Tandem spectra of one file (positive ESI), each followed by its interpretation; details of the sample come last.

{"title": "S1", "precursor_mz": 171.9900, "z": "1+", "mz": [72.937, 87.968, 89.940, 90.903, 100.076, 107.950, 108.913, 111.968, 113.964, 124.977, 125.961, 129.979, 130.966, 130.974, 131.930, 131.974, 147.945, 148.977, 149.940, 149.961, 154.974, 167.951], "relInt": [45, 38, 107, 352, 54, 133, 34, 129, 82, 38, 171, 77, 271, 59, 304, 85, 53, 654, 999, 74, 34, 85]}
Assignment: Likely inorganic or metal-containing ion. Estimated probability 0.80. Retention 12.2 min.

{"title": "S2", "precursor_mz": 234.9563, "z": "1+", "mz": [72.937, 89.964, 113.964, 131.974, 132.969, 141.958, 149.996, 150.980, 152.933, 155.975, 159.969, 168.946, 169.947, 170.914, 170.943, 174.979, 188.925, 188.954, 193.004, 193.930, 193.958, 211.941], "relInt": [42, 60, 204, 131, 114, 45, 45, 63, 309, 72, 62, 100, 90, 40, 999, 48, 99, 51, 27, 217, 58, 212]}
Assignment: Likely inorganic or metal-containing ion. Estimated probability 0.80. Retention 12.2 min.

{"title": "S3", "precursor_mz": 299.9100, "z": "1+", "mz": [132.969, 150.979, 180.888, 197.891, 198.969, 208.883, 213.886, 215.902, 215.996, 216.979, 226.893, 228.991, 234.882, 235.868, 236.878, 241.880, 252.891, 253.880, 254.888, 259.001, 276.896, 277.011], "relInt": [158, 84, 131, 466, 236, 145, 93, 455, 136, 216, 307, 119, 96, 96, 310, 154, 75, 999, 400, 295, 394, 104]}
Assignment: Likely inorganic or metal-containing ion. Estimated probability 0.80. Retention 12.2 min.

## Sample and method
Sample origin: Homo sapiens
Acquired on: Q Exactive
Preparation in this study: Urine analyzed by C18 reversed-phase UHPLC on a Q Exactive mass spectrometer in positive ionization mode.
Clinical group: type 1 diabetes
Method: C18 RP-UHPLC positive mode, Q Exactive
Material: urine
Project: SEED Grants - - Urine
